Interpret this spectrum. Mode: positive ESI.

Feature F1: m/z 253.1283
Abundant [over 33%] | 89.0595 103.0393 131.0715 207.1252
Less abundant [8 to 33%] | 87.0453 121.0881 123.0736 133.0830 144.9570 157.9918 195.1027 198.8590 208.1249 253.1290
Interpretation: Ion formula probably C10H21O7+. Much of the strong signal is not assigned to this ion. It comes off at 2.3 min.

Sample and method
Organism or sample type: Homo sapiens
Mass spectrometer: maXis 4G
Preparation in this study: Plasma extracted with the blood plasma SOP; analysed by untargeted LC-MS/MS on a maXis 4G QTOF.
Clinical group: healthy
Material: blood plasma
Title: Nobel twin study blood plasma
Repository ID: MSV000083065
